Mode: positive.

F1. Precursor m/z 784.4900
>30%: 89.0592 [C4H9O2+ (*CCOCCO)]	133.0855 [C6H13O3+ (*CCOCCOCCO)]
10-30%: 87.0436 [C4H7O2+]	177.1118 [C8H17O4+ (*CCOCCOCCOCCO)]
<10%: 107.0698 [C4H11O3+ (*OCCOCCO)]	117.0907	130.0853	131.0700 [C6H11O3+]	151.0963	175.0963
Result: Likely HO-PEG17-OH, OCCOCCOCCOCCOCCOCCOCCOCCOCCOCCOCCOCCOCCOCCOCCOCCOCCO (C34H70O18, [M+NH4]+). It comes off at 4.6 min.
Structure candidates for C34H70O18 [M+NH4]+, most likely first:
HO-PEG17-OH, OCCOCCOCCOCCOCCOCCOCCOCCOCCOCCOCCOCCOCCOCCOCCOCCOCCO, p=87%
other, p=13%

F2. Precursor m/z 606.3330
>30%: 103.0385 [C4H7O3+]	117.0542 [C5H9O3+ (*CCOCC(=O)OC)]
10-30%: 161.0804 [C7H13O4+ (*CCOCCOCC(=O)OC)]
<10%: 59.0488 [C3H7O+]	87.0435 [C4H7O2+]	89.0592 [C4H9O2+]	103.0750	118.0574	121.0854	131.0699	133.0855 [C6H13O3+]	147.0647 [C6H11O4+]	163.0956
Result: Likely COC(=O)COCCOCCOCCOCCOCCOCCOCCOCCOCCOCCOCC(=O)O (C25H48O15, [M+NH4]+). Class: Carboxylic acids and derivatives. It comes off at 4.7 min.
Structure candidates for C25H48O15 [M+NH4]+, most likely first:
COC(=O)COCCOCCOCCOCCOCCOCCOCCOCCOCCOCCOCC(=O)O, p=71%
other, p=29%

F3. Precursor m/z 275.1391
>30%: 275.1378 [precursor]
10-30%: 136.0753 [C8H10NO+ (loss of C7H9NO2)]	152.0702 [C8H10NO2+ (loss of C7H9NO)]
<10%: 93.0693 [C7H9+ (loss of C8H10N2O3)]	108.0806 [C7H10N+ (loss of C8H9NO3)]	138.0543 [C7H8NO2+ (loss of C8H11NO)]	138.0909 [C8H12NO+ (loss of C7H7NO2)]	140.0700 [C7H10NO2+ (loss of C8H9NO)]	145.1003	159.1165 [C12H15+ (loss of C3H4N2O3)]	161.0955	171.1169	173.0956 [C12H13O+ (loss of C3H6N2O2)]	175.1115	187.1107 [C13H15O+ (loss of C2H4N2O2)]	191.0818 [C10H11N2O2+ (loss of C5H8O)]	201.0879	201.1263 [C14H17O+ (loss of CH2N2O2)]	204.1377	211.1107	215.1050	215.1425	229.0837	229.1209	229.1546	230.1165 [C14H16NO2+ (loss of CH3NO)]	231.1377	233.1139	247.0947	247.1100	247.1467	257.0910	257.1258	257.1533	258.1120 [C15H16NO3+ (loss of NH3)]	260.1178
Result: Ion formula probably C15H19N2O3+. It comes off at 4.7 min.

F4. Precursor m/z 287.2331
>30%: 184.1693 [C11H22NO+ (loss of C4H9NO2)]
<10%: 185.1726
Result: Likely formula C15H30N2O3 ([M+H]+, ion C15H31N2O3+). Class: Carboxylic acids and derivatives. It comes off at 4.8 min.

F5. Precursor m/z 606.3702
>30%: 87.0437 [C4H7O2+]	89.0593 [C4H9O2+]	131.0336 [C5H7O4+]	133.0856 [C6H13O3+]
10-30%: 173.0806 [C8H13O4+]	174.0838	177.1119 [C8H17O4+]
<10%: 73.0642	99.0438	101.0588	103.0387 [C4H7O3+]	107.0699 [C4H11O3+]	111.0434	131.0693 [C6H11O3+]	134.0880	143.0695	155.0699 [C8H11O3+]	156.0731	175.0846	184.0720	261.1307	262.1360	263.1369
Result: Likely formula C26H52O14 ([M+NH4]+, ion C26H56NO14+). A better scan would help confirm this. It comes off at 4.8 min.
Structure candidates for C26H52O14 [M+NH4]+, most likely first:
CC(=O)OCCOCCOCCOCCOCCOCCOCCOCCOCCOCCOCCOCCO (in silico), p=21%
other, p=79%

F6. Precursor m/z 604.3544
>30%: 89.0593 [C4H9O2+]	133.0857 [C6H13O3+]	155.0702 [C8H11O3+]	173.0806 [C8H13O4+]	217.1065 [C10H17O5+]	261.1302
10-30%: 177.1121 [C8H17O4+]	233.1289
<10%: 70.0650	70.9283	87.0440 [C4H7O2+]	111.0438 [C6H7O2+]	129.0548 [C6H9O3+]	135.1397	137.0595 [C8H9O2+]	139.0755 [C8H11O2+]	142.0029	147.0663	157.0858 [C8H13O3+]	177.0545 [C10H9O3+]	181.0853	184.0733	199.0973	199.1813	214.1241	239.9692	287.1489	305.1588 [C14H25O7+]	319.9254	374.2078	421.1848	428.2499	449.3401	452.4188	593.1588	595.0009
Result: Tentatively O=C(O)CCCCC(=O)OCCOCCOCCOCCOCCOCCOCCOCCOCCOCCO or a related isomer (C26H50O14, [M+NH4]+). It comes off at 4.8 min.
Structure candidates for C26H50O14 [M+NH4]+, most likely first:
O=C(O)CCCCC(=O)OCCOCCOCCOCCOCCOCCOCCOCCOCCOCCO, p=43%
other, p=57%

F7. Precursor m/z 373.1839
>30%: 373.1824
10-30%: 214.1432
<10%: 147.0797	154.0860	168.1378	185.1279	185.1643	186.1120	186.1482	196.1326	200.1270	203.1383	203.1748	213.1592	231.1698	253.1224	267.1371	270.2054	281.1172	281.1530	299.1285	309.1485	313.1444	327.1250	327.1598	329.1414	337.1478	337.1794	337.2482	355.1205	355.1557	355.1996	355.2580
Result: Composition C16H30NaO8+; not identified further. This ion alone may not settle the call. It comes off at 4.9 min.

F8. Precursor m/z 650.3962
>30%: 87.0436 [C4H7O2+]
10-30%: 89.0593 [C4H9O2+]	133.0855 [C6H13O3+]
<10%: 107.0697	131.0699 [C6H11O3+]	177.1116 [C8H17O4+]	219.1216
Result: Likely CC(=O)OCCOCCOCCOCCOCCOCCOCCOCCOCCOCCOCCOCCOCCO (C28H56O15, [M+NH4]+). Class: Carboxylic acids and derivatives. It comes off at 4.9 min.
Structure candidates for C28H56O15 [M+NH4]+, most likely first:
CC(=O)OCCOCCOCCOCCOCCOCCOCCOCCOCCOCCOCCOCCOCCO, p=75%
other, p=25%

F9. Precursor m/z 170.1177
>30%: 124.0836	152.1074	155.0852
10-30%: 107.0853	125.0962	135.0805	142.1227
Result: Likely formula C9H15NO2 ([M+H]+, ion C9H16NO2+). It comes off at 4.9 min.

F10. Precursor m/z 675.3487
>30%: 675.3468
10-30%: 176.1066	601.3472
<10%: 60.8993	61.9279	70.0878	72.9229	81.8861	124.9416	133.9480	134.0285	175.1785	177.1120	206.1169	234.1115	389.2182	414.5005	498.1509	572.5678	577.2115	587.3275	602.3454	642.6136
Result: Tentative formulas, best first: C35H51N2O11+, score 0.13. Losses from the precursor: C2H2O3 to 601.3472. It comes off at 4.9 min.

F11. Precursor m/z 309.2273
>30%: 59.0488 [C3H7O+]	117.0906 [C6H13O2+ (loss of C9H20O4)]
10-30%: 175.1326 [C9H19O3+ (loss of C6H14O3)]	274.1334	291.1593
<10%: 57.0331 [C3H5O+]	81.0693	99.0802 [C6H11O+]	101.0958	109.0643	115.0749	121.1008	151.0583	161.0960	189.0914	199.1128	203.1052	217.1213	221.1152	227.1085	231.1030	231.1394	245.1171	245.1532	246.1378	249.1131	250.1448	263.1239	263.1460	263.1669	267.1399	273.1090	273.1488	281.1559	291.1264	292.1515
Result: Tentatively PPG (5), CC(O)COC(C)COC(C)COC(C)COC(C)CO or a related isomer (C15H32O6, [M+H]+). A better scan would help confirm this. It comes off at 5.0 min.
Structure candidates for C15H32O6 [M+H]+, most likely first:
PPG (5), CC(O)COC(C)COC(C)COC(C)COC(C)CO, p=47%
CC(O)COC(C)COCC(C)OCC(C)OCC(C)O, p=7%
CC(O)COCC(C)OC(C)COCC(C)OC(C)CO, p=3%
other, p=43%

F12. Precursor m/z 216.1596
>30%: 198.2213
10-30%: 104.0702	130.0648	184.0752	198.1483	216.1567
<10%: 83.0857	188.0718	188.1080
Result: Ion formula probably C11H22NO3+. A better scan would help confirm this. It comes off at 5.0 min.

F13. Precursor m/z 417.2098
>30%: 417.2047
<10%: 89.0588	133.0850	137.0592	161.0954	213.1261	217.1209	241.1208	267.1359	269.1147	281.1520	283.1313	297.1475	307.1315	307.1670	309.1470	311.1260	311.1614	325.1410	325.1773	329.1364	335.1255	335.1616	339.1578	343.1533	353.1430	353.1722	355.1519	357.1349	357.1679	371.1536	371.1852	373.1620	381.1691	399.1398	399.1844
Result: Reads as metal adduct ion. It comes off at 5.1 min.

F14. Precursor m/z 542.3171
>30%: 89.0594 [C4H9O2+]	133.0856 [C6H13O3+]	177.1119 [C8H17O4+]	393.2092	394.2126
10-30%: 111.0433 [C6H7O2+]	415.2512	498.2678
<10%: 53.0476	55.9688	60.0715	68.0552	89.0104	93.8594	98.9096	107.0700 [C4H11O3+]	113.8410	161.1575	183.0553	184.0724	261.8932	300.7968	391.1894	480.0557	524.1622	524.3219
Result: Ion formula probably C24H48NO12+. It comes off at 5.1 min.

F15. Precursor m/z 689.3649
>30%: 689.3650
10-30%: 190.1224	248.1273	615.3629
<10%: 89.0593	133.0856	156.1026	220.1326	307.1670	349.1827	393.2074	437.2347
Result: Losses from the precursor: C2H2O3 to 615.3629. Low-mass fragments fit 133.0856 C6H13O3+, 89.0593 C4H9O2+. It comes off at 5.1 min.

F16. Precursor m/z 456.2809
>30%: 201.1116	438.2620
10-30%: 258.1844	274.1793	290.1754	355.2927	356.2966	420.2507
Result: Composition C20H42NO10+; not identified further. A better scan would help confirm this. It comes off at 5.2 min.

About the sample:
Source given for the study: environmental samples
Instrument: LTQ Orbitrap Elite
Material: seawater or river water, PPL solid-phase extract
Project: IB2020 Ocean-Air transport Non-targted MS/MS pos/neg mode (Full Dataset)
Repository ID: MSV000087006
